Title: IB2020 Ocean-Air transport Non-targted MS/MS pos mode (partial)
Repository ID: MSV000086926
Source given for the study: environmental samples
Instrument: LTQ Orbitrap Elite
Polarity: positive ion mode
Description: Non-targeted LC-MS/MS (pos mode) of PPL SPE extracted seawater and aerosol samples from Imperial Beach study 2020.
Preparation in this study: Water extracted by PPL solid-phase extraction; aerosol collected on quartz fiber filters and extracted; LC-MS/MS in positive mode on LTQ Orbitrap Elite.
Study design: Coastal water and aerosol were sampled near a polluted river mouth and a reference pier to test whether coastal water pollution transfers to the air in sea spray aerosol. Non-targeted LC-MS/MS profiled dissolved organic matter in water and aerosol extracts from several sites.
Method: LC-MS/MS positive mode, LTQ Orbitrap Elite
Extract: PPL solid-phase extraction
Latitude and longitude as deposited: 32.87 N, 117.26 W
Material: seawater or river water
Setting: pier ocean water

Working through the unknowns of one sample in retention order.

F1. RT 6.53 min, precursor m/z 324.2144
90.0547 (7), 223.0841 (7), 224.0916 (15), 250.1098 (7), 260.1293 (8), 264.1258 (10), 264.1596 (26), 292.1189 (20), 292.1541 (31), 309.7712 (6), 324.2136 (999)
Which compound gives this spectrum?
Ion formula C16H31NNaO4+; adduct and structure open. This ion alone may not settle the call.

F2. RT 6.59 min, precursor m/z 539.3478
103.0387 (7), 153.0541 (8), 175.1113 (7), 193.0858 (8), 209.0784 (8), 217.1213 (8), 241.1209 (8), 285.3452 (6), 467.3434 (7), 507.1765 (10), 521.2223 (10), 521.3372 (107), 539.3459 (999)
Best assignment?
Fragments with one fitting formula: 153.0541 C8H9O3+, 103.0387 C4H7O3+. No confident formula. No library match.

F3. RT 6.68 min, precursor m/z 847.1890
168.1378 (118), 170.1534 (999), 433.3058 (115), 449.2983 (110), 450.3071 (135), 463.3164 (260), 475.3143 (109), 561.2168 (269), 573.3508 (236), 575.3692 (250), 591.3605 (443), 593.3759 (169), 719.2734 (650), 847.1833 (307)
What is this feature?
Fragments with one fitting formula: 170.1534 C10H20NO+, 168.1378 C10H18NO+. No confident formula. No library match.

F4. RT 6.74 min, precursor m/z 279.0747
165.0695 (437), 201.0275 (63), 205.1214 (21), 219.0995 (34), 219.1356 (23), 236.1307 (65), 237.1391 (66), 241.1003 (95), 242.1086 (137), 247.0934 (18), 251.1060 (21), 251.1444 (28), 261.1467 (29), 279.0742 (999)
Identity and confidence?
Losses from the precursor: C6H6 to 201.0275. Fragments with one fitting formula: 165.0695 C13H9+. No confident formula. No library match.

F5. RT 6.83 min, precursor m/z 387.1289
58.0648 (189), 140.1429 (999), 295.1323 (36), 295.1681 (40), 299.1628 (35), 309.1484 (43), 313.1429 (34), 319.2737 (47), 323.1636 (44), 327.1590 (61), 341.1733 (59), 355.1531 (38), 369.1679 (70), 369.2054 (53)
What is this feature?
Fragments with one fitting formula: 140.1429 C9H18N+, 58.0648 C3H8N+. Tentative formulas, best first: C21H24ClN2OS+ (35% of fragment height). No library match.

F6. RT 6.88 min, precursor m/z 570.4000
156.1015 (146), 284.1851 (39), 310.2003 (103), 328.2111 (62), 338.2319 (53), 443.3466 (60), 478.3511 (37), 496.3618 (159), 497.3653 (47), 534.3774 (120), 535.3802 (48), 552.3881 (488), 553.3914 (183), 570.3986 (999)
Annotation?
Likely formula C31H55NO8 ([M+H]+, ion C31H56NO8+). Confidence 0.85.
Annotated peaks: 570.3986: precursor | 552.3881: C31H54NO7+ (H2O lost) | 534.3774: C31H52NO6+ (2 H2O lost) | 496.3618: C28H50NO6+ (C3H6O2 lost) | 478.3511: C28H48NO5+ (C3H8O3 lost) | 338.2319: C19H32NO4+ | 328.2111: C17H30NO5+ | 310.2003: C17H28NO4+ | 284.1851: C15H26NO4+ | 156.1015: C8H14NO2+

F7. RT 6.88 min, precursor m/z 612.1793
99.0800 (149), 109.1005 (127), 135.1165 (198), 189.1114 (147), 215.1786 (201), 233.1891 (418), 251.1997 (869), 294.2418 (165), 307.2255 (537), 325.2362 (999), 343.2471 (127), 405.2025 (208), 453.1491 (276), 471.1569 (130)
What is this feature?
Fragments with one fitting formula: 135.1165 C10H15+, 109.1005 C8H13+, 99.0800 C6H11O+. No confident formula. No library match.

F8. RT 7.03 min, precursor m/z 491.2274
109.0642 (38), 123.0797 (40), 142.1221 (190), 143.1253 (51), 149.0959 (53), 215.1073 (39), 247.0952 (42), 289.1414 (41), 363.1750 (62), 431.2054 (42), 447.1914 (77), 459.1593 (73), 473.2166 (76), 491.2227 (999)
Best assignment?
Losses from the precursor: C2H4O2 to 431.2054. Fragments with one fitting formula: 149.0959 C10H13O+, 142.1221 C8H16NO+, 123.0797 C8H11O+, 109.0642 C7H9O+. No confident formula. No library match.

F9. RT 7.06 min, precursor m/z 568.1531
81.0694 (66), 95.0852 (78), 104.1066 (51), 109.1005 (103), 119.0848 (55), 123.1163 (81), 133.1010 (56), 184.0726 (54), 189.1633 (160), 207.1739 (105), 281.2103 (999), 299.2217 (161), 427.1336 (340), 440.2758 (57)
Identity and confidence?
Losses from the precursor: C2H8NO4P to 427.1336. Fragments with one fitting formula: 133.1010 C10H13+, 123.1163 C9H15+, 119.0848 C9H11+, 109.1005 C8H13+, 104.1066 C5H14NO+, 95.0852 C7H11+, 81.0694 C6H9+. No confident formula. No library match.

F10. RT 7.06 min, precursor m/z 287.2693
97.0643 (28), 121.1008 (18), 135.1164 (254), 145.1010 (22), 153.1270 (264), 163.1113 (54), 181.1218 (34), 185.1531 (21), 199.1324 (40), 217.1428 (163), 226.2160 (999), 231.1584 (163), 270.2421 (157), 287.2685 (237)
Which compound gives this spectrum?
Likely formula C16H34N2O2 ([M+H]+, ion C16H35N2O2+). Confidence 0.80.
Annotated peaks: 287.2685: precursor | 270.2421: C16H32NO2+ (NH3 lost) | 226.2160: C14H28NO+ (C2H7NO lost) | 153.1270: C10H17O+ | 135.1164: C10H15+

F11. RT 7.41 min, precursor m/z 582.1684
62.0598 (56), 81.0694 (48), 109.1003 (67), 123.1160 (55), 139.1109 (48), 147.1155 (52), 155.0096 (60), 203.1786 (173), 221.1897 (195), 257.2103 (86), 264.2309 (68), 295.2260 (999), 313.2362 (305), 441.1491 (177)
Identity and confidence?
Fragments with one fitting formula: 123.1160 C9H15+, 109.1003 C8H13+, 62.0598 C2H8NO+. No confident formula. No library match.

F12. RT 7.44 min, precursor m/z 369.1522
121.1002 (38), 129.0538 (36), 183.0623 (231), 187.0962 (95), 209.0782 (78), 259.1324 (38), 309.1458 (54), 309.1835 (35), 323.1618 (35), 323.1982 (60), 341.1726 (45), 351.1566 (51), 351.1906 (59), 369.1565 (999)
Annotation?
Fragments with one fitting formula: 129.0538 C6H9O3+, 121.1002 C9H13+. No confident formula. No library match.

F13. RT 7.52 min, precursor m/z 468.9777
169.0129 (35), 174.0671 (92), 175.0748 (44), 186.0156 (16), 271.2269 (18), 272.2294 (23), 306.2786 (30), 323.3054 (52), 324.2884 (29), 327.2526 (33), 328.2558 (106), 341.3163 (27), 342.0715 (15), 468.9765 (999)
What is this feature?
No confident formula. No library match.

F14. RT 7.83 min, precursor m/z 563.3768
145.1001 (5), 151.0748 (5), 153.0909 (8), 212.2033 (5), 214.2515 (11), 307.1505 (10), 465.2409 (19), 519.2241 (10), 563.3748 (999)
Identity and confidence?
Ion formula C27H56NaO10+; adduct and structure open. This ion alone may not settle the call.

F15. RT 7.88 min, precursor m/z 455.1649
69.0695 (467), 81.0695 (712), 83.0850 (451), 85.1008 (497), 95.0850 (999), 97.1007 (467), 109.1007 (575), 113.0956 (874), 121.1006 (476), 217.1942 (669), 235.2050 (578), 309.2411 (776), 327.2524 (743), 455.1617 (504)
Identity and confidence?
Fragments with one fitting formula: 121.1006 C9H13+, 113.0956 C7H13O+, 109.1007 C8H13+, 97.1007 C7H13+, 95.0850 C7H11+, 85.1008 C6H13+, 83.0850 C6H11+, 81.0695 C6H9+, 69.0695 C5H9+. No confident formula. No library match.

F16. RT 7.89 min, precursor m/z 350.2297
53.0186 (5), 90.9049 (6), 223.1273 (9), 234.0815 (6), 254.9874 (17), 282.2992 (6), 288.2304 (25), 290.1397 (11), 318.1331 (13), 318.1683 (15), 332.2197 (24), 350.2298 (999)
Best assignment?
Ion formula probably C18H33NNaO4+. A better scan would help confirm this.

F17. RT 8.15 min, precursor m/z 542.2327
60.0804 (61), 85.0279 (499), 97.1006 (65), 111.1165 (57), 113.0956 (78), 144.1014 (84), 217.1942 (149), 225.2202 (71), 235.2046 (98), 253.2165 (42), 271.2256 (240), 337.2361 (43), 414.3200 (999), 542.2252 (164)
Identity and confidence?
Fragments with one fitting formula: 144.1014 C7H14NO2+, 113.0956 C7H13O+, 111.1165 C8H15+, 97.1006 C7H13+, 85.0279 C4H5O2+, 60.0804 C3H10N+. Commonly read as 85.0279 (the acylcarnitine marker), though other structures fit. No confident formula. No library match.

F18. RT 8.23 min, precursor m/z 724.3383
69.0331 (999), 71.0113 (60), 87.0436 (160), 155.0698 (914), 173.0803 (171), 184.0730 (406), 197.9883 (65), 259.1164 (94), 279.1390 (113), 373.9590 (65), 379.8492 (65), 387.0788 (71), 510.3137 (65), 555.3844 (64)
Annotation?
Fragments with one fitting formula: 173.0803 C8H13O4+, 155.0698 C8H11O3+, 87.0436 C4H7O2+, 69.0331 C4H5O+. No confident formula. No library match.

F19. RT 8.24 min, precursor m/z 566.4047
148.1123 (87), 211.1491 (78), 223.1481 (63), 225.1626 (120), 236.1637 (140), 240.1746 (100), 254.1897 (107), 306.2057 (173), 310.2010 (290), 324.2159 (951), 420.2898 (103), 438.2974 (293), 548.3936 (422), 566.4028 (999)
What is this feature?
Ion formula probably C32H56NO7+. Confidence 0.65.
Annotated peaks: 566.4028: precursor | 548.3936: C32H54NO6+ (H2O lost) | 324.2159: C18H30NO4+ | 310.2010: C17H28NO4+ | 306.2057: C18H28NO3+ | 254.1897: C18H24N+ | 240.1746: C17H22N+ | 236.1637: C14H22NO2+ | 225.1626: C17H21+ | 223.1481: C17H19+ | 148.1123: C10H14N+

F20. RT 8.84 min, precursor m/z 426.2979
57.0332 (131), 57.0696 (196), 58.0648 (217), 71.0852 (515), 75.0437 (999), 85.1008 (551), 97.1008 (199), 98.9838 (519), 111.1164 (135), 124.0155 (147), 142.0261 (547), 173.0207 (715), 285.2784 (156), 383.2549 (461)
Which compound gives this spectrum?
A weak lead: LPE O-15:0, C20H44NO6P, [M+H]+. Confidence 0.62.
Annotated peaks: 383.2549: C18H40O6P+ (C2H5N lost) | 285.2784: C18H37O2+ | 173.0207: C3H10O6P+ | 142.0261: C2H9NO4P+ | 124.0155: C2H7NO3P+ | 111.1164: C8H15+ | 98.9838: H4O4P+ | 97.1008: C7H13+ | 85.1008: C6H13+ | 75.0437: C3H7O2+ | 71.0852: C5H11+ | 58.0648: C3H8N+ | 57.0696: C4H9+ | 57.0332: C3H5O+

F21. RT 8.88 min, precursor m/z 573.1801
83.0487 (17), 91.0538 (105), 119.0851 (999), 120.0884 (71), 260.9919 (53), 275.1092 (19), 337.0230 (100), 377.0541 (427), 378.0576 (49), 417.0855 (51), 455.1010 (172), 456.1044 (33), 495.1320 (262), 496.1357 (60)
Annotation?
Losses from the precursor: C6H6 to 495.1320. Fragments with one fitting formula: 119.0851 C9H11+, 91.0538 C7H7+. Tentative formulas, best first: C30H29N4O6S+ (100% of fragment height). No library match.

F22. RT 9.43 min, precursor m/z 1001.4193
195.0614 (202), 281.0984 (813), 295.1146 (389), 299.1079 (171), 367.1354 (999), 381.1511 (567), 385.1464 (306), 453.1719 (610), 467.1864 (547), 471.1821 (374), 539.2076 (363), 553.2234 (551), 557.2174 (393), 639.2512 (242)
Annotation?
Ion formula probably C45H70NaO23+. Confidence 0.51.
Annotated peaks: 557.2174: C24H38NaO13+ | 553.2234: C25H38NaO12+ | 471.1821: C20H32NaO11+ | 467.1864: C21H32NaO10+ | 453.1719: C20H30NaO10+ | 385.1464: C16H26NaO9+ | 381.1511: C17H26NaO8+ | 367.1354: C16H24NaO8+ | 295.1146: C13H20NaO6+ | 281.0984: C12H18NaO6+ | 195.0614: C8H12NaO4+

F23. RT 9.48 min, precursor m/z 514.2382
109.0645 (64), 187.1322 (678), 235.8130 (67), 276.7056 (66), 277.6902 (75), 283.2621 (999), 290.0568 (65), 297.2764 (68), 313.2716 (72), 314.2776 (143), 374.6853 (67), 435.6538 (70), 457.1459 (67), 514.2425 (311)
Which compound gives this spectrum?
Fragments with one fitting formula: 109.0645 C7H9O+. No confident formula. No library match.

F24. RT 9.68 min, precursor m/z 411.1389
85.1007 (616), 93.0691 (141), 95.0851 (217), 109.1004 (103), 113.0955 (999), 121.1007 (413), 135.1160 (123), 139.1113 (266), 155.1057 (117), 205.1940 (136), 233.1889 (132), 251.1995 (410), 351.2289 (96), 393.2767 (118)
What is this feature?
Fragments with one fitting formula: 155.1057 C9H15O2+, 139.1113 C9H15O+, 135.1160 C10H15+, 121.1007 C9H13+, 113.0955 C7H13O+, 109.1004 C8H13+, 95.0851 C7H11+, 93.0691 C7H9+, 85.1007 C6H13+. Tentative formulas, best first: C18H28BrN4O2+ (86% of fragment height). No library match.

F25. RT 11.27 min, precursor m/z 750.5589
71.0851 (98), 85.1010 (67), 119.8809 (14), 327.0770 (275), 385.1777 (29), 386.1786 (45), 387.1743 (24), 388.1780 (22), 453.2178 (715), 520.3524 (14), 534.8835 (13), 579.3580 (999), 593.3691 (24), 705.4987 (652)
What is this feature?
Losses from the precursor: C2H7N to 705.4987. Fragments with one fitting formula: 85.1010 C6H13+, 71.0851 C5H11+. No confident formula. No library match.

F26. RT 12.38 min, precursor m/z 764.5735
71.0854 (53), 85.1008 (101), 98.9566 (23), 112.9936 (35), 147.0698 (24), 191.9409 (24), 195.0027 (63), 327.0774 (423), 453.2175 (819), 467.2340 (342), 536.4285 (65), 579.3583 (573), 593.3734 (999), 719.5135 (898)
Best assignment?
Losses from the precursor: C2H7N to 719.5135. Fragments with one fitting formula: 85.1008 C6H13+, 71.0854 C5H11+. No confident formula. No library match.

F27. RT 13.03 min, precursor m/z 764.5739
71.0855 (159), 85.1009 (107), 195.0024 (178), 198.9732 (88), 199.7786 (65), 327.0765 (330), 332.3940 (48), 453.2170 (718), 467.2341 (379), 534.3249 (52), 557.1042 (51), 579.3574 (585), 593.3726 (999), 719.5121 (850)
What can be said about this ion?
Losses from the precursor: C2H7N to 719.5121. Fragments with one fitting formula: 85.1009 C6H13+, 71.0855 C5H11+. No confident formula. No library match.

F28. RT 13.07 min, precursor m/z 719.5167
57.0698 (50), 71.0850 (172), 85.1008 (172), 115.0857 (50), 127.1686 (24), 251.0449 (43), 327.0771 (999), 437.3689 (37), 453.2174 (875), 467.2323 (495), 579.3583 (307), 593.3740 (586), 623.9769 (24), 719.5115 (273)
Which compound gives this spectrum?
Likely formula C46H71O4P ([M+H]+, ion C46H72O4P+). Confidence 0.73.
Annotated peaks: 719.5115: precursor | 593.3740: C37H54O4P+ | 579.3583: C36H52O4P+ | 467.2323: C28H36O4P+ | 453.2174: C27H34O4P+ | 327.0771: C18H16O4P+ | 251.0449: C12H12O4P+ | 85.1008: C6H13+ | 71.0850: C5H11+ | 57.0698: C4H9+

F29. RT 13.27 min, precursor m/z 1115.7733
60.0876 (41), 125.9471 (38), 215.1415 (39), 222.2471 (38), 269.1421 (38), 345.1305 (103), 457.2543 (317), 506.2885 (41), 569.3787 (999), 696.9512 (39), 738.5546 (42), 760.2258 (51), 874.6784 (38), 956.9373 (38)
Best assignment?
Ion formula C66H108NaO12+; adduct and structure open. This ion alone may not settle the call. Much of the strong signal is not assigned to this ion.
